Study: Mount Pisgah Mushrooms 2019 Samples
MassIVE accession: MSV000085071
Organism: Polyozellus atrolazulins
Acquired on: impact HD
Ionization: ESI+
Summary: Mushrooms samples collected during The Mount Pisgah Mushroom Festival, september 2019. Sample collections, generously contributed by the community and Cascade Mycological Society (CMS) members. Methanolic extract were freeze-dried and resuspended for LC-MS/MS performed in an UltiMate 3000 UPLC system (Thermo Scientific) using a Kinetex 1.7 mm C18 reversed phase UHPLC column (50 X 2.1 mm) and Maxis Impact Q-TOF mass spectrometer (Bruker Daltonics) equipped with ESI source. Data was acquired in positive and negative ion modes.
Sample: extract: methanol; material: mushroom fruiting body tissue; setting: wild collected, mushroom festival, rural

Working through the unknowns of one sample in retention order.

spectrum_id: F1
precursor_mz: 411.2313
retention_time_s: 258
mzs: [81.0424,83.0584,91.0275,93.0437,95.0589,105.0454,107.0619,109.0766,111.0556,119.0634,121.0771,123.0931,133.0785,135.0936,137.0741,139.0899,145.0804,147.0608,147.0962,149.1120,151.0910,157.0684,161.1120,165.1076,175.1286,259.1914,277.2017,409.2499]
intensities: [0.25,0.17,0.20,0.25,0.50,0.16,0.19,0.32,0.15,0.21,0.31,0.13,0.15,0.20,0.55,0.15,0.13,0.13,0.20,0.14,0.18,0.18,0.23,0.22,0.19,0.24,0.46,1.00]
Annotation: Small ions: 111.0556 C5H7N2O+, 109.0766 C6H9N2+. Formula: undetermined. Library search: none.

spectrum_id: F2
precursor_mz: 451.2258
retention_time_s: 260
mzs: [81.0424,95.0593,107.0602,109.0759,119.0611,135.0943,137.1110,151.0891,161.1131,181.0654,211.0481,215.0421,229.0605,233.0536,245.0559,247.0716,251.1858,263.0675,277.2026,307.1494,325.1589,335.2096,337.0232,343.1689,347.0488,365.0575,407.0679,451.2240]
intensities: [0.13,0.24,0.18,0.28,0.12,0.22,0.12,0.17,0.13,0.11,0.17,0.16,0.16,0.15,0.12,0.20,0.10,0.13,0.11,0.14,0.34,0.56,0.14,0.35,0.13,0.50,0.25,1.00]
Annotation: Small ions: 109.0759 C6H9N2+, 107.0602 C6H7N2+. Formula: undetermined. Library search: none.

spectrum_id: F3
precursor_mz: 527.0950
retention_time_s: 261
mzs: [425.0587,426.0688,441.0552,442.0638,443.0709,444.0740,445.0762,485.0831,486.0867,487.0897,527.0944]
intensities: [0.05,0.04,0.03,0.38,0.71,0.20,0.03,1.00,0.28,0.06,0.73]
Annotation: Tentative composition C24H19N2O12+. Confidence 0.61.
Candidates for C24H18N2O12 [M+H]+, with the chance of each: 0.34 COc1ccc(C2=C(OC(C)=O)C(=O)C(c3ccc(OC)c([N+](=O)[O-])c3)=C(OC(C)=O)C2=O)cc1[N+](=O)[O-]; 0.66 something else
Annotated peaks: 442.0638 = C20H14N2O10+•; 443.0709 = C20H15N2O10+ loss of C4H4O2; 485.0831 = C22H17N2O11+ loss of C2H2O; 527.0944 = C24H19N2O12+ (precursor)

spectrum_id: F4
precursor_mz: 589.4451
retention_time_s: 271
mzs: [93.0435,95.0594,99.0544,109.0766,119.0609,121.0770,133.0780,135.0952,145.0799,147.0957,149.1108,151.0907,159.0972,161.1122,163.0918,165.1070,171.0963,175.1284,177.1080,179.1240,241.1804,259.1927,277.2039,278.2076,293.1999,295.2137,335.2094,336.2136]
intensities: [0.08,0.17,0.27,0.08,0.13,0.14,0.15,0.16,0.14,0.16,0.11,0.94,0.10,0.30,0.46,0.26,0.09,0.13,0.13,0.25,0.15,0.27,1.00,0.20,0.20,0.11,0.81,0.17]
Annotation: Small ions: 109.0766 C6H9N2+. Formula: undetermined. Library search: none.

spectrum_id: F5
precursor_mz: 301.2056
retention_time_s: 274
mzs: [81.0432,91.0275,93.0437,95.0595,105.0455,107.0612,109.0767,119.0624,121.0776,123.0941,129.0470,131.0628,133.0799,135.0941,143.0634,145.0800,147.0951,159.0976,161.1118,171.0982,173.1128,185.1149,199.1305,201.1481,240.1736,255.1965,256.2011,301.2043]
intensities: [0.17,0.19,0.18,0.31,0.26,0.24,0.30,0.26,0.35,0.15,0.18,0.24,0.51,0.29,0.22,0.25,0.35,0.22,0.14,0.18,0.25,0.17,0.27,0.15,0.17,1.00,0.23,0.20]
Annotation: Small ions: 109.0767 C6H9N2+, 95.0595 C5H7N2+. Formula: undetermined. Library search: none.

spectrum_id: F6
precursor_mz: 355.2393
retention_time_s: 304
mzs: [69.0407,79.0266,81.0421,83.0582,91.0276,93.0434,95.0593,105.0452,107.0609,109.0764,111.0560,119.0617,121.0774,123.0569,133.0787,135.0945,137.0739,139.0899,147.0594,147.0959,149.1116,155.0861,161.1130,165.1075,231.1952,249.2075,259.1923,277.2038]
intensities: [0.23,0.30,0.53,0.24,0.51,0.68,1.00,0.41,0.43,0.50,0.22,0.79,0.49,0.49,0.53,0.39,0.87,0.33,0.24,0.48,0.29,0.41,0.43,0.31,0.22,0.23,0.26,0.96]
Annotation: Small ions: 155.0861 C12H11+, 111.0560 C5H7N2O+, 109.0764 C6H9N2+, 105.0452 C6H5N2+. Formula: undetermined. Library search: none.

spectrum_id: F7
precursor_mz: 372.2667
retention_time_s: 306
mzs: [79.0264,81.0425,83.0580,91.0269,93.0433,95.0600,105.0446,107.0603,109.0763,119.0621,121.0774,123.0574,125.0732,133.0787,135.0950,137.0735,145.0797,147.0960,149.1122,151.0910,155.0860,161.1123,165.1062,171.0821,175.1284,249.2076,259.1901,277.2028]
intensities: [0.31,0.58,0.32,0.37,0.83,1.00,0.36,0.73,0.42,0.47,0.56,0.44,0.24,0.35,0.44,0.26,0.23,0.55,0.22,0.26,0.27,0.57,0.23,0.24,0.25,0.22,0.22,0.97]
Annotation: Small ions: 155.0860 C12H11+, 109.0763 C6H9N2+, 107.0603 C6H7N2+, 105.0446 C6H5N2+, 95.0600 C5H7N2+. Formula: undetermined. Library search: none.

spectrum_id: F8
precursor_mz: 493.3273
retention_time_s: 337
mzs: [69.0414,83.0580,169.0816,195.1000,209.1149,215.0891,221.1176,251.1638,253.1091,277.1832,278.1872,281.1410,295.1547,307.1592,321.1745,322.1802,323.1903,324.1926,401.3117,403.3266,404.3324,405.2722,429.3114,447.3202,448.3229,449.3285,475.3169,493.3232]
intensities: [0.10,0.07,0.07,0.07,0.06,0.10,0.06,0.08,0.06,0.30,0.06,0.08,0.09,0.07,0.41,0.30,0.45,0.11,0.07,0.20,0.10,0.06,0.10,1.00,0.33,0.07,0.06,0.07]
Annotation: Losses from the precursor: CH2O2 to 447.3202, CH2O2 + H2O to 429.3114. Formula: undetermined. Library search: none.

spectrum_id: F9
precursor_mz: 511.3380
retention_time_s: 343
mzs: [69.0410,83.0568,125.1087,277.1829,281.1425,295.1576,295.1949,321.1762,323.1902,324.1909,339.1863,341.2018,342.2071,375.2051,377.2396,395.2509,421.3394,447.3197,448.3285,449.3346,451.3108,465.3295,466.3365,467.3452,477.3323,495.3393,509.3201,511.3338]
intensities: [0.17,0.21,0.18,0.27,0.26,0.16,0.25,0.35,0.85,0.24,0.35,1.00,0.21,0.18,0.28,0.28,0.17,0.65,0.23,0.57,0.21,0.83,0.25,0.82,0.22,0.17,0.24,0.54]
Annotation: Losses from the precursor: CO2 to 467.3452, CH2O2 to 465.3295, CH2O2 + H2O to 447.3197. Formula: undetermined. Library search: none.

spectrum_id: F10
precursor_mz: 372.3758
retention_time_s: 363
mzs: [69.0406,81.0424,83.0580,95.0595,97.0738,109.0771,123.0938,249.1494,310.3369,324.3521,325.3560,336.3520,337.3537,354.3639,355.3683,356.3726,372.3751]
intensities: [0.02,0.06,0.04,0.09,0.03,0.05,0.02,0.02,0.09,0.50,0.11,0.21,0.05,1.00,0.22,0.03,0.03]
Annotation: Losses from the precursor: H2O to 354.3639. Small ions: 95.0595 C5H7N2+. Formula: undetermined. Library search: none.

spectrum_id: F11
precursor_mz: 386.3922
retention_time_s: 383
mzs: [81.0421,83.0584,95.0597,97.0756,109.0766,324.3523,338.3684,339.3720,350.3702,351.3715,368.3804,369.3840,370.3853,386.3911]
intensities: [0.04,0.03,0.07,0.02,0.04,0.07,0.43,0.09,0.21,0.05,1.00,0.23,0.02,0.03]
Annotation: Losses from the precursor: H2O to 368.3804, 2 H2O to 350.3702. Small ions: 95.0597 C5H7N2+. Formula: undetermined. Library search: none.

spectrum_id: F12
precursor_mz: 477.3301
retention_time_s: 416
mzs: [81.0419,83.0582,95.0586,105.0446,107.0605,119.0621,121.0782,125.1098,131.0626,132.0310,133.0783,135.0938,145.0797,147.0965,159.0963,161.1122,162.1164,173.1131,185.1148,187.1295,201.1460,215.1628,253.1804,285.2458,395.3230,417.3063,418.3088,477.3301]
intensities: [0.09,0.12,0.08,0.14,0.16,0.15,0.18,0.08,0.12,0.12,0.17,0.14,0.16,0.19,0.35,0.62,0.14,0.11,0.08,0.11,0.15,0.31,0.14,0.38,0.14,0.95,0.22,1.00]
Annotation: Losses from the precursor: C2H4O2 to 417.3063. Small ions: 107.0605 C6H7N2+, 105.0446 C6H5N2+. Formula: undetermined. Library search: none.
